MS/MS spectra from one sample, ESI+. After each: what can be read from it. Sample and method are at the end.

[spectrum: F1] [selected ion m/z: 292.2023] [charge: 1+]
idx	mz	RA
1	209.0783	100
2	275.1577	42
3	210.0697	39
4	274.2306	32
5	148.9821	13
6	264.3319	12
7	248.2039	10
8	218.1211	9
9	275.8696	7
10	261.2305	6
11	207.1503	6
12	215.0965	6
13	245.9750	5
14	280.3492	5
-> Composition C16H26N3O2+; not identified further. This scan alone may not settle the call. Much of the strong signal is not assigned to this ion. RT = 496 s

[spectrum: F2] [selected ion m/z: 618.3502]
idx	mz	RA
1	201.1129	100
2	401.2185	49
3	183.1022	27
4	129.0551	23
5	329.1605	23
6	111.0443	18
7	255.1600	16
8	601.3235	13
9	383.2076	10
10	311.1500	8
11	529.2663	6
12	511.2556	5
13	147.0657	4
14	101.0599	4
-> Likely (AA-BD)3 cyclic, O=C1CCCCC(=O)OCCCCOC(=O)CCCCC(=O)OCCCCOC(=O)CCCCC(=O)OCCCCO1 (C30H48O12, [M+NH4]+). RT = 526 s.
Assigned peaks: 101.0599: C5H9O2+ | 111.0443: C6H7O2+ | 129.0551: C6H9O3+ | 147.0657: C6H11O4+ | 183.1022: C10H15O3+ | 201.1129: C10H17O4+ | 255.1600: C14H23O4+ | 311.1500: C16H23O6+ | 329.1605: C16H25O7+ | 383.2076: C20H31O7+ | 401.2185: C20H33O8+ | 529.2663: C26H41O11+ loss of C4H11NO | 601.3235: C30H49O12+ loss of NH3
Possible structures for C30H48O12 [M+NH4]+ (probability): (AA-BD)3 cyclic, O=C1CCCCC(=O)OCCCCOC(=O)CCCCC(=O)OCCCCOC(=O)CCCCC(=O)OCCCCO1 82% | none of these 18%

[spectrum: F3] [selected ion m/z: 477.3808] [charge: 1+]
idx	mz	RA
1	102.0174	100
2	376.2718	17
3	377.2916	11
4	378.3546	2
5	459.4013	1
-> Candidate ion formulas, none certain: C27H49N4O3+, score 0.23. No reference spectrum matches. RT = 490 s

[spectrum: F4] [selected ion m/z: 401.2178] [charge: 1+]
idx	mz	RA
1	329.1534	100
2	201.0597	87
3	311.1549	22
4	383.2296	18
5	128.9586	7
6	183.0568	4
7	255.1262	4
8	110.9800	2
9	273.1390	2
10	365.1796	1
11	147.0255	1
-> Composition C20H33O8+; not identified further. This scan alone may not settle the call. Much of the strong signal is not assigned to this ion. RT = 419 s

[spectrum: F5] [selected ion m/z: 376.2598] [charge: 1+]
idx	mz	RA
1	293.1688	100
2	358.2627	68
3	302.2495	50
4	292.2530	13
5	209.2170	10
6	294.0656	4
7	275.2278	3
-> Tentative composition C21H34N3O3+. Another ion of the same compound would help confirm this. RT = 464 s

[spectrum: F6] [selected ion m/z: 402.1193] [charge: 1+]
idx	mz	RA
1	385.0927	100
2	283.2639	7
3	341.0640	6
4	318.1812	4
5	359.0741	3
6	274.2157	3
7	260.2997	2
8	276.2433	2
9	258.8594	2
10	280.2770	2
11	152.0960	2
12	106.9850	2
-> Neutral losses: NH3 to 385.0927. Candidate ion formulas, none certain: C20H25BrN3O+, score 0.18. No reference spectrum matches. RT = 503 s

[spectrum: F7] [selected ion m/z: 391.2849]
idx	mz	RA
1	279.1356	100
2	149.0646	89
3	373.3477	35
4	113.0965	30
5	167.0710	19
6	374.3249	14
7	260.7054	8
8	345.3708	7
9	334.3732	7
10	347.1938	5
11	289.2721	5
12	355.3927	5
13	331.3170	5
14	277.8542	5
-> Tentative composition C24H39O4+. Much of the strong signal is not assigned to this ion. RT = 574 s

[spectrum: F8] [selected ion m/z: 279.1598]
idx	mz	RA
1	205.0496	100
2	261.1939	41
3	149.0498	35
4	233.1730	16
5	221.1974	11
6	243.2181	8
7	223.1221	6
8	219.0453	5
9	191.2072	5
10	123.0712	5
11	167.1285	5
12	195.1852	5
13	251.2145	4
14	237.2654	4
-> Composition C16H23O4+; not identified further. This scan alone may not settle the call. Much of the strong signal is not assigned to this ion. RT = 581 s

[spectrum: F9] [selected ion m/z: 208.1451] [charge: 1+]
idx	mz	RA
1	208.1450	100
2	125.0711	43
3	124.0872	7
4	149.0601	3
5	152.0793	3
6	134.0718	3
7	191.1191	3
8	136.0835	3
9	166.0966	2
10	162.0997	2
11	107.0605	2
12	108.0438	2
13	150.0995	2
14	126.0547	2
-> Likely formula C11H17N3O ([M+H]+, ion C11H18N3O+). RT = 469 s.
Assigned peaks: 107.0605: C6H7N2+ loss of C5H11NO | 108.0438: C6H6NO+ loss of C5H12N2 | 124.0872: C6H10N3+ loss of C5H8O | 125.0711: C6H9N2O+ loss of C5H9N | 134.0718: C7H8N3+ loss of C4H10O | 208.1450: precursor

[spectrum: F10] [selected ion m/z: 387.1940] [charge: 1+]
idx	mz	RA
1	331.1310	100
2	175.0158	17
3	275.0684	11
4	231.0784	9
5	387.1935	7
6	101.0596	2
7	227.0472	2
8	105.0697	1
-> Neutral losses: C4H8 to 331.1310. Candidate ion formulas, none certain: C19H32O6P+, score 0.37. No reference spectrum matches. RT = 538 s

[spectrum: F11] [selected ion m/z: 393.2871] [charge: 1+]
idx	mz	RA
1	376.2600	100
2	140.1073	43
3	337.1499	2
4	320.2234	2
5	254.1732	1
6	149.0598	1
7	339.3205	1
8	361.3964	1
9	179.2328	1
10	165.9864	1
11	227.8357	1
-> Tentative composition C21H37N4O3+. This scan alone may not settle the call. RT = 543 s.
Assigned peaks: 140.1073: C8H14NO+ | 376.2600: C21H34N3O3+ loss of NH3

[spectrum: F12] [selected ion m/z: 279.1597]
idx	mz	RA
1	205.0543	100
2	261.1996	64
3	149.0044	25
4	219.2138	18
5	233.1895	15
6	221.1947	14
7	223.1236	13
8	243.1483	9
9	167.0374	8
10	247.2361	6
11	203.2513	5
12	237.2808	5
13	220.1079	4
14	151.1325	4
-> Composition C16H23O4+; not identified further. This scan alone may not settle the call. Much of the strong signal is not assigned to this ion. RT = 523 s

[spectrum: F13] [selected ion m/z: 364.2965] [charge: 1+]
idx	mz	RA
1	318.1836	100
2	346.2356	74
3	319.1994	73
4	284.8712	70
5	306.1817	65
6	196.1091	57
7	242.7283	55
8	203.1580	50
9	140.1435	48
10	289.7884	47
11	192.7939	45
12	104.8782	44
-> Tentative composition C21H38N3O2+. This scan alone may not settle the call. RT = 410 s

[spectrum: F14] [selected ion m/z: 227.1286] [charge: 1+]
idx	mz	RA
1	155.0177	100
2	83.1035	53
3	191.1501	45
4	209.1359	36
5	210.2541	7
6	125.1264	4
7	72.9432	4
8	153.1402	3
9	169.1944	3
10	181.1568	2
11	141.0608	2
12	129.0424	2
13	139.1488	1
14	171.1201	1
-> Tentative composition C12H19O4+. This scan alone may not settle the call. Much of the strong signal is not assigned to this ion. RT = 501 s

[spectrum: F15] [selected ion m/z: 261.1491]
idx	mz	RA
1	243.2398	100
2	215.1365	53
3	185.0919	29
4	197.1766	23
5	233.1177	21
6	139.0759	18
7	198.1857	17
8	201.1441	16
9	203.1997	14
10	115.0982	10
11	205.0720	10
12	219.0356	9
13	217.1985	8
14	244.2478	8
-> Composition C16H21O3+; not identified further. This scan alone may not settle the call. Much of the strong signal is not assigned to this ion. RT = 560 s

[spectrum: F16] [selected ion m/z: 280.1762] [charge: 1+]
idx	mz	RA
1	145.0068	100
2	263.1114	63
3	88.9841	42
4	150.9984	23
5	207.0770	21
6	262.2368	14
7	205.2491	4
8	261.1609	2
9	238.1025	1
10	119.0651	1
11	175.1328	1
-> Tentative composition C12H26NO6+. Another ion of the same compound would help confirm this. Much of the strong signal is not assigned to this ion. RT = 579 s

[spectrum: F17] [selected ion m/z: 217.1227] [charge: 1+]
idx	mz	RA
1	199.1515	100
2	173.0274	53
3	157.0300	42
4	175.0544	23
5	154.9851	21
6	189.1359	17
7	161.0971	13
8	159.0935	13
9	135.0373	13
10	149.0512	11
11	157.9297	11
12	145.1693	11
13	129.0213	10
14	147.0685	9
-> Composition C14H17O2+; not identified further. This scan alone may not settle the call. Much of the strong signal is not assigned to this ion. RT = 442 s

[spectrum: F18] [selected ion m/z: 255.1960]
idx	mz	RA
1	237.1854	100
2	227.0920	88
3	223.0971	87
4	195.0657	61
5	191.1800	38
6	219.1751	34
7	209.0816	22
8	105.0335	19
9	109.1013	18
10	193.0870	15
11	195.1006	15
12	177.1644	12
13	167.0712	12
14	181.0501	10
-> Likely formula C15H26O3 ([M+H]+, ion C15H27O3+). RT = 415 s

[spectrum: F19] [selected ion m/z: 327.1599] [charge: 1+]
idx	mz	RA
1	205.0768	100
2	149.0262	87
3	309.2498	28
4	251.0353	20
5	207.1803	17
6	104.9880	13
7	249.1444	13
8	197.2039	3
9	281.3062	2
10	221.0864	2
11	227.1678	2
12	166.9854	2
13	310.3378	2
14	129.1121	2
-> Composition C20H23O4+; not identified further. This scan alone may not settle the call. Much of the strong signal is not assigned to this ion. RT = 575 s

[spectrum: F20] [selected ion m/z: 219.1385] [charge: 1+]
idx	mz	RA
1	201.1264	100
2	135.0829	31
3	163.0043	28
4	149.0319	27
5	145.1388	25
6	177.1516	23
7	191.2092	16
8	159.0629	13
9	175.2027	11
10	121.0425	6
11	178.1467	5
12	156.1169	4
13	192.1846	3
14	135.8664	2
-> Tentative composition C14H19O2+. This scan alone may not settle the call. Much of the strong signal is not assigned to this ion. RT = 545 s

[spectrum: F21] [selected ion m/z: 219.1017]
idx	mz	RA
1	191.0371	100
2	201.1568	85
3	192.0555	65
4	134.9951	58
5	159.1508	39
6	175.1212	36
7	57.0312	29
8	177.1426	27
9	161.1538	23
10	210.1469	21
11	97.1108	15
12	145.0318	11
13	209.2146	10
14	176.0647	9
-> Tentative composition C13H15O3+. Another ion of the same compound would help confirm this. Much of the strong signal is not assigned to this ion. RT = 479 s

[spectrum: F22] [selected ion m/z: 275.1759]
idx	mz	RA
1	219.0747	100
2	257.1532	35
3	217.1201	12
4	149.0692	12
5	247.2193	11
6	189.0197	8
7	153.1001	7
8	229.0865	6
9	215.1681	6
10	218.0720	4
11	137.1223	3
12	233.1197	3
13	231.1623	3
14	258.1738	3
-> Tentative composition C16H23N2O2+. This scan alone may not settle the call. Much of the strong signal is not assigned to this ion. RT = 439 s

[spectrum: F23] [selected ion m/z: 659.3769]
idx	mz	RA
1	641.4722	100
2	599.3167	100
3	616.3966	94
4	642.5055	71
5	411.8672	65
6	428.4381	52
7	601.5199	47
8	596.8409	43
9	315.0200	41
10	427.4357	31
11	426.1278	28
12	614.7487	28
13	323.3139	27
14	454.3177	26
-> Tentative composition C35H56NaO10+. Much of the strong signal is not assigned to this ion. RT = 529 s

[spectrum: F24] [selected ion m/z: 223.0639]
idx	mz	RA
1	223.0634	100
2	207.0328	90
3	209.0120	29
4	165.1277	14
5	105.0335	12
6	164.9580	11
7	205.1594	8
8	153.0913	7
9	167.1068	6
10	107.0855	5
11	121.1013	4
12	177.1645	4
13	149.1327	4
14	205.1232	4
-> Low-mass fragments fit 107.0855 C8H11+. No formula scored well. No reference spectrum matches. RT = 486 s

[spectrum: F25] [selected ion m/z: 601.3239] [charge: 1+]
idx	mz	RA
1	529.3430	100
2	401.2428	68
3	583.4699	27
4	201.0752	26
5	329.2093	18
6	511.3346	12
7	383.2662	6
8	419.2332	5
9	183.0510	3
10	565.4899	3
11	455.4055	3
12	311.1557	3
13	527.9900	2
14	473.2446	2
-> Composition C30H49O12+; not identified further. This scan alone may not settle the call. Much of the strong signal is not assigned to this ion. RT = 530 s

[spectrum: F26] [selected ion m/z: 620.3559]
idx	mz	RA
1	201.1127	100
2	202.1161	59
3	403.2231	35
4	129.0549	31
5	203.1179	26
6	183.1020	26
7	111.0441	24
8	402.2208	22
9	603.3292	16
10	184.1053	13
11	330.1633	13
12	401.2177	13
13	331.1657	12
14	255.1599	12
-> Tentative composition C30H52NO12+. The selected precursor is its M+2 isotope peak. RT = 537 s

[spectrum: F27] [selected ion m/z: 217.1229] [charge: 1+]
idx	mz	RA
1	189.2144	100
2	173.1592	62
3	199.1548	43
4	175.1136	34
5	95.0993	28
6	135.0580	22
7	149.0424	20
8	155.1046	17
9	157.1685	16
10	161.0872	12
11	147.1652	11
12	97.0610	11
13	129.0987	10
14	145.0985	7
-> Tentative composition C14H17O2+. Another ion of the same compound would help confirm this. Much of the strong signal is not assigned to this ion. RT = 509 s

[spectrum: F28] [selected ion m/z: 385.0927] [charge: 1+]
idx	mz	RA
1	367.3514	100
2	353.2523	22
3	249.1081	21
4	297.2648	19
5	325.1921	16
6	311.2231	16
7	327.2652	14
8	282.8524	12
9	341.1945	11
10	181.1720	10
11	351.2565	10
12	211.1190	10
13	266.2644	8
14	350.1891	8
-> Tentative composition C20H17O8+. This scan alone may not settle the call. Much of the strong signal is not assigned to this ion. RT = 503 s

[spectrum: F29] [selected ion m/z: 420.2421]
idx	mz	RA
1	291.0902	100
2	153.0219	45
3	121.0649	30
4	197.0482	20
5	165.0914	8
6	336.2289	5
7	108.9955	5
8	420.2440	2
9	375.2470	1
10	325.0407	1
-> [M+NH4]+ of C20H34O6S; best candidate, uncertain: entsufon, CC(C)(C)CC(C)(C)c1ccc(OCCOCCOCCS(=O)(=O)O)cc1. RT = 512 s.
Assigned peaks: 108.9955: C2H5O3S+ | 121.0649: C8H9O+ | 153.0219: C4H9O4S+ | 165.0914: C10H13O2+ | 197.0482: C6H13O5S+ | 291.0902: C12H19O6S+ loss of C8H19N | 420.2440: precursor
Possible structures for C20H34O6S [M+NH4]+ (probability): entsufon, CC(C)(C)CC(C)(C)c1ccc(OCCOCCOCCS(=O)(=O)O)cc1 54% | none of these 46%

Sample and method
Source: Homo sapiens
MS platform: LTQ Orbitrap Velos
Study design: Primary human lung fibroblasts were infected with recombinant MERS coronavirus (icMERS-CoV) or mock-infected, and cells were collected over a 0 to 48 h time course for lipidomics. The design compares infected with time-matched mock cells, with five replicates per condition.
Time: 24 h
Material: primary lung fibroblasts
Treatment: icMERS-CoV infection
Method: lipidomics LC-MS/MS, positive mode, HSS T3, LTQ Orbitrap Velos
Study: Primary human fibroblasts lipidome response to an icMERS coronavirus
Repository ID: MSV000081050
